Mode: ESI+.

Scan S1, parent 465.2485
strong (>30%): 385.2912 [C20H42NaO5+ (SO3 lost)]
medium (5-30%): 386.2950 327.1998 177.1133 [C8H17O4+] 133.0854 [C6H13O3+]
weak (<5%): 465.2517 [precursor] 387.2971 379.3052 283.1749 273.2379 229.2153 [C14H29O2+] 221.1386 185.1920 89.0608
Interpretation: Tentatively CCCCCCCCCCCCOCCOCCOCCOCCOS(=O)(=O)O or a related isomer (C20H42O8S, [M+Na]+). tR 357 s.
Chance of each structure for C20H42O8S [M+Na]+: CCCCCCCCCCCCOCCOCCOCCOCCOS(=O)(=O)O (61%); not listed (39%)

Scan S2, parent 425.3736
strong (>30%): 322.3092 [C21H40NO+]
medium (5-30%): 425.3737 [precursor] 323.3141
weak (<5%): 324.3172 308.2922 265.2547
Interpretation: Tentatively CCCCCCCCC=CCCCCCCCC(=O)NCCC[N+](C)(C)CC(=O)[O-] or a related isomer (C25H48N2O3, [M+H]+). tR 360 s.
Chance of each structure for C25H48N2O3 [M+H]+: CCCCCCCCC=CCCCCCCCC(=O)NCCC[N+](C)(C)CC(=O)[O-] (69%); not listed (31%)

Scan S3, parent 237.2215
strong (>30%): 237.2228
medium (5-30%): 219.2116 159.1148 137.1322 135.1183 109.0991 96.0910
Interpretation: Likely formula C16H28O ([M+H]+, ion C16H29O+). tR 360 s.

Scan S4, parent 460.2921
strong (>30%): 363.3088 [C20H43O5+ (H3NO3S lost)]
medium (5-30%): 381.3392 380.3417 364.3173 249.0519 227.0914 [C11H15O5+] 195.1252 159.1093 133.1038 [C7H17S+]
weak (<5%): 417.1382 364.2640 192.1451 177.1203 164.1540
Interpretation: Tentatively CCCCCCCCCCCCOCCOCCOCCOCCOS(=O)(=O)O or a related isomer (C20H42O8S, [M+NH4]+). Class: Organic sulfuric acids and derivatives. This scan alone may not settle the call. tR 360 s.
Chance of each structure for C20H42O8S [M+NH4]+: CCCCCCCCCCCCOCCOCCOCCOCCOS(=O)(=O)O (59%); not listed (41%)

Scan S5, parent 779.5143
strong (>30%): 779.5137 [precursor] 277.2152 [C18H29O2+]
medium (5-30%): 353.2188 [C16H33O8+] 321.2423 [C20H33O3+] 259.2062 [C18H27O+] 233.1886 [C16H25O+] 177.1124 [C8H17O4+] 175.0985 165.0908 [C10H13O2+] 133.0859 [C6H13O3+]
weak (<5%): 309.1901 [C14H29O7+] 278.2173 221.1388 [C10H21O5+] 131.0698 [C6H11O3+]
Interpretation: Likely formula C40H74O14 ([M+H]+, ion C40H75O14+). tR 363 s.
Chance of each structure for C40H74O14 [M+H]+: Triton X-100.13, CC(C)(C)CC(C)(C)c1ccc(OCCOCCOCCOCCOCCOCCOCCOCCOCCOCCOCCOCCOCCO)cc1 (34%); CCCCCCCCc1ccc(OCCOCCOCCOCCOCCOCCOCCOCCOCCOCCOCCOCCOCCO)cc1 (21%); not listed (45%)

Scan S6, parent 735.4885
strong (>30%): 735.4855 [precursor]
medium (5-30%): 309.1917 [C14H29O7+] 278.2199 277.2160 [C18H29O2+] 233.1899 [C16H25O+] 177.1123 [C8H17O4+] 175.0958 [C8H15O4+] 133.0858 [C6H13O3+]
weak (<5%): 353.2130 [C23H29O3+] 321.2406 [C20H33O3+] 265.1657 [C12H25O6+] 259.2074 [C18H27O+] 221.1354 89.0595 [C4H9O2+]
Interpretation: Tentatively CCCCCCCCc1ccc(OCCOCCOCCOCCOCCOCCOCCOCCOCCOCCOCCOCCO)cc1 or a related isomer (C38H70O13, [M+H]+). tR 364 s.
Chance of each structure for C38H70O13 [M+H]+: CC(C)(C)CC(C)(C)c1ccc(OCCOCCOCCOCCOCCOCCOCCOCCOCCOCCOCCOCCO)cc1 (30%); CCCCCCCCc1ccc(OCCOCCOCCOCCOCCOCCOCCOCCOCCOCCOCCOCCO)cc1 (16%); not listed (54%)

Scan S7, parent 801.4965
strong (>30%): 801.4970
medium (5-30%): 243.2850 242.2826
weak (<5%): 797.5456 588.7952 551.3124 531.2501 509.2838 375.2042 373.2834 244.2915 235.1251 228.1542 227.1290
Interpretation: Tentative composition C40H74NaO14+. Another ion of the same compound would help confirm this. tR 364 s.

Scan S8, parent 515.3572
strong (>30%): 515.3564 [precursor] 403.2339 [C20H35O8+] 277.2150 [C18H29O2+]
medium (5-30%): 404.2384 321.2368 315.1753 233.1902 [C16H25O+] 210.1205 209.1148 178.1165 177.1114 165.0881 133.0855 89.0599
Interpretation: [M+H]+ of C28H50O8; best candidate, uncertain: CC(C)(C)CC(C)(C)c1ccc(OCCOCCOCCOCCOCCOCCOCCO)cc1. tR 367 s.
Chance of each structure for C28H50O8 [M+H]+: CC(C)(C)CC(C)(C)c1ccc(OCCOCCOCCOCCOCCOCCOCCO)cc1 (60%); not listed (40%)

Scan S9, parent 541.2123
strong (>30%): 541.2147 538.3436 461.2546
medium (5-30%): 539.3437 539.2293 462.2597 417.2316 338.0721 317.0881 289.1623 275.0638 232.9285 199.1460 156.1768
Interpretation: Losses from the precursor: SO3 to 461.2546. No confident formula. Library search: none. tR 370 s.

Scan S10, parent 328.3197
strong (>30%): 310.3095 [C20H40NO+ (H2O lost)]
medium (5-30%): 328.3177 [precursor] 311.3114 280.2991 [C19H38N+ (CH4O2 lost)]
weak (<5%): 312.3134 293.3080 281.3024 239.2326 236.2459 211.2051 123.1116 111.1114 106.0489 95.0888
Interpretation: Likely formula C20H41NO2 ([M+H]+, ion C20H42NO2+). tR 371 s.
Chance of each structure for C20H41NO2 [M+H]+: N,N-Dimethylsphingosine, CCCCCCCCCCCCCC=CC(O)C(CO)N(C)C (12%); 2-(methylamino)nonadec-4-ene-1,3-diol, CCCCCCCCCCCCCCC=CC(O)C(CO)NC (5%); not listed (83%)

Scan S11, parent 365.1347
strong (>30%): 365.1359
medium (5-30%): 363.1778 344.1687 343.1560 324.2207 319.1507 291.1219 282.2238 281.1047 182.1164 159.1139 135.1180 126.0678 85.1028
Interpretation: Composition C20H22NaO5+; not identified further. Another ion of the same compound would help confirm this. tR 372 s.

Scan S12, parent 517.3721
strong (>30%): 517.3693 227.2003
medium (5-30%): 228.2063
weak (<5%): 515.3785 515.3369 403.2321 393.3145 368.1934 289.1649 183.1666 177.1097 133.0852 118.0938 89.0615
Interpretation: No confident formula. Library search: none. tR 374 s.

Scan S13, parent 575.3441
strong (>30%): 495.3890 [C26H55O8+ (SO3 lost)]
medium (5-30%): 496.3901 395.1607 337.1050 275.1676 [C14H27O3S+] 227.1980 215.1348 213.2173 177.1126 [C8H17O4+] 133.0871 125.0935 124.9894 [C2H5O4S+] 95.0478 [C6H7O+] 89.0589 [C4H9O2+]
Interpretation: Likely formula C26H54O11S ([M+H]+, ion C26H55O11S+). This scan alone may not settle the call. tR 375 s.
Chance of each structure for C26H54O11S [M+H]+: CCCCCCCCCCCCOCCOCCOCCOCCOCCOCCOCCOS(=O)(=O)O (24%); not listed (76%)

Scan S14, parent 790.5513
strong (>30%): 790.5512 [precursor] 693.4760 [C36H69O12+ (C2H11NO3 lost)] 227.2000 [C14H27O2+]
medium (5-30%): 729.5003 [C36H73O14+ (C2H7NO lost)] 694.4766 228.2048
weak (<5%): 773.5258 730.4998 695.4879 [C36H71O12+ (C2H9NO3 lost)] 361.1971 359.2772 271.2267 177.1121 133.0839
Interpretation: Tentatively CCCCCCCCCCCC(=O)OCCOCCOCCOCCOCCOCCOCCOCCOCCOCCOCCOCCOCCO or a related isomer (C38H76O15, [M+NH4]+). tR 377 s.
Chance of each structure for C38H76O15 [M+NH4]+: CCCCCCCCCCCC(=O)OCCOCCOCCOCCOCCOCCOCCOCCOCCOCCOCCOCCOCCO (67%); not listed (33%)

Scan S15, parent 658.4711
strong (>30%): 658.4788 [precursor] 227.2000 [C14H27O2+]
medium (5-30%): 655.4253 641.4459 [C32H65O12+ (NH3 lost)] 597.4226 [C30H61O11+ (C2H7NO lost)] 383.2032 363.2542 229.2087 228.1991 133.0902
weak (<5%): 656.4203 379.1834 365.1491 177.1174
Interpretation: Tentatively CCCCCCCCCCCC(=O)OCCOCCOCCOCCOCCOCCOCCOCCOCCOCCO or a related isomer (C32H64O12, [M+NH4]+). This scan alone may not settle the call. tR 380 s.
Chance of each structure for C32H64O12 [M+NH4]+: CCCCCCCCCCCC(=O)OCCOCCOCCOCCOCCOCCOCCOCCOCCOCCO (67%); not listed (33%)

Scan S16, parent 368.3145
strong (>30%): 368.3139 [precursor] 106.0864 [C4H12NO2+]
medium (5-30%): 350.3011 88.0759 [C4H10NO+]
weak (<5%): 366.2645 351.3015 335.1654 335.1150 309.2683 307.2619 [C20H35O2+ (C2H7NO lost)] 123.1150 109.1013 107.0882
Interpretation: Tentatively the lipid FA 18:2 amide of diethanolamine (C22H41NO3, [M+H]+). tR 384 s.

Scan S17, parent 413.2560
strong (>30%): 333.3021 [C19H41O4+ (SO3 lost)]
medium (5-30%): 334.3041 183.2135 175.1068 166.0148 152.0989 151.0960 [C6H15O4+] 135.1157 [C10H15+] 133.0848 [C6H13O3+] 107.0680 89.0590 [C4H9O2+]
weak (<5%): 396.3472 271.2612 [C17H35O2+] 113.1335 [C8H17+]
Interpretation: Tentatively 2-[2-(2-tridecoxyethoxy)ethoxy]ethyl hydrogen sulfate, CCCCCCCCCCCCCOCCOCCOCCOS(=O)(=O)O or a related isomer (C19H40O7S, [M+H]+). tR 384 s.
Chance of each structure for C19H40O7S [M+H]+: 2-[2-(2-tridecoxyethoxy)ethoxy]ethyl hydrogen sulfate, CCCCCCCCCCCCCOCCOCCOCCOS(=O)(=O)O (55%); not listed (45%)

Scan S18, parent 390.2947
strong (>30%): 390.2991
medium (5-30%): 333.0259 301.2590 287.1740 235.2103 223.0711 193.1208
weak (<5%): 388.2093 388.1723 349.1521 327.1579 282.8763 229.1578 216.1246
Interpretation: Composition C22H41NNaO3+; not identified further. Another ion of the same compound would help confirm this. tR 384 s.

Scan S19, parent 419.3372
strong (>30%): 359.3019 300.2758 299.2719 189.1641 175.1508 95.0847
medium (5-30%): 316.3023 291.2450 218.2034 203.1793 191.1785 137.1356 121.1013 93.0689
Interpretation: By mass alone: 121.1013 C9H13+. No confident formula. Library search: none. tR 385 s.

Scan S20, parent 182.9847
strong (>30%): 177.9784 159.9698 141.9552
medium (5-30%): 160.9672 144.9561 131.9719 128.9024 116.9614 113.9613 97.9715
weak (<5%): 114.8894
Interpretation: Likely inorganic or metal-containing ion. tR 391 s.

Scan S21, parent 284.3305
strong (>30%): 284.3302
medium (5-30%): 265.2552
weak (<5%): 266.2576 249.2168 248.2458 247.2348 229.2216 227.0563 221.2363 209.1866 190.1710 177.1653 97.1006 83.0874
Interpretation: Tentative composition C19H42N+. This scan alone may not settle the call. tR 393 s.

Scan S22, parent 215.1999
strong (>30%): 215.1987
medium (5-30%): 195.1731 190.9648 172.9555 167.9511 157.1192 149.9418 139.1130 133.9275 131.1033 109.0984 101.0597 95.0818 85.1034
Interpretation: Likely formula C13H26O2 ([M+H]+, ion C13H27O2+). tR 394 s.

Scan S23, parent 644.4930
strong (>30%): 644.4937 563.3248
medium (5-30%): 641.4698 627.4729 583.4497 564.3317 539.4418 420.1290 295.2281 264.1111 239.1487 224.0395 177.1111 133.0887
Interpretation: Tentative composition C32H70NO11+. tR 398 s.

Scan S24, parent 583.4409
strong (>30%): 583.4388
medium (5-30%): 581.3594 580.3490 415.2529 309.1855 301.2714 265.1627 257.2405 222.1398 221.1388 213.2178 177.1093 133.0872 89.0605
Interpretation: Composition C30H63O10+; not identified further. tR 398 s.

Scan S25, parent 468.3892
strong (>30%): 468.3894 [precursor] 452.3635 451.3621 [C24H51O7+ (NH3 lost)]
medium (5-30%): 453.3741 407.3337 [C22H47O6+ (C2H7NO lost)] 283.1766 [C12H27O7+] 257.2455 [C16H33O2+] 221.1380 177.1126 133.0878 89.0597
weak (<5%): 466.3866 239.1481 178.1205
Interpretation: Tentatively Hexaethylene glycol monododecyl ether, CCCCCCCCCCCCOCCOCCOCCOCCOCCOCCO or a related isomer (C24H50O7, [M+NH4]+). tR 401 s.
Chance of each structure for C24H50O7 [M+NH4]+: Hexaethylene glycol monododecyl ether, CCCCCCCCCCCCOCCOCCOCCOCCOCCOCCO (69%); not listed (31%)

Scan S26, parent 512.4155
strong (>30%): 512.4155 [precursor] 495.3854 [C26H55O8+ (NH3 lost)]
medium (5-30%): 510.3936 497.3968 496.3947 453.3766 451.3584 327.1983 [C14H31O8+] 301.2759 221.1387 [C10H21O5+] 177.1101 133.1056 133.0835 89.0584 [C4H9O2+]
Interpretation: Tentative composition C26H58NO8+. tR 401 s.
Chance of each structure for C26H54O8 [M+NH4]+: Dodecylheptaglycol, CCCCCCCCCCCCOCCOCCOCCOCCOCCOCCOCCO (38%); not listed (62%)

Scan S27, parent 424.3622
strong (>30%): 407.3358 [C22H47O6+ (NH3 lost)]
medium (5-30%): 424.3600 [precursor] 408.3371 363.3107 [C20H43O5+ (C2H7NO lost)] 355.1880 325.1884 325.1670 239.1439 227.1692 214.0279 151.0950 [C6H15O4+] 135.1210 133.0852 90.0606
Interpretation: [M+NH4]+ of C22H46O6; probably Laureth-5, CCCCCCCCCCCCOCCOCCOCCOCCOCCO or a near isomer. tR 403 s.
Chance of each structure for C22H46O6 [M+NH4]+: Laureth-5, CCCCCCCCCCCCOCCOCCOCCOCCOCCO (79%); not listed (21%)

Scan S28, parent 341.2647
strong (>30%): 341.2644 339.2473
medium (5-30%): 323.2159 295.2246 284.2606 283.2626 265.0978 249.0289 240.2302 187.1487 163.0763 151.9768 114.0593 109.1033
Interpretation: Tentative composition C18H38NaO4+. Another ion of the same compound would help confirm this. tR 405 s.

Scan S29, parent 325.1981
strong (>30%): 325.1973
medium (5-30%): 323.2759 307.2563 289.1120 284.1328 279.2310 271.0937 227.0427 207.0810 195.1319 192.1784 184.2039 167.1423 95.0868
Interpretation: Composition C16H30NaO5+; not identified further. Another ion of the same compound would help confirm this. tR 407 s.

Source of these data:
Source: Homo sapiens
MS platform: maXis
Study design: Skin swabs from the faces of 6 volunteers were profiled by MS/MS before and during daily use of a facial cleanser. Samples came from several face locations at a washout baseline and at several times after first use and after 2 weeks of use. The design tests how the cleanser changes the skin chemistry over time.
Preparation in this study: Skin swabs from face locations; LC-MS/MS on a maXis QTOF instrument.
Material: facial skin swab
Time: day 14, 84 hours after use
Treatment: Colgate facial cleanser
Project: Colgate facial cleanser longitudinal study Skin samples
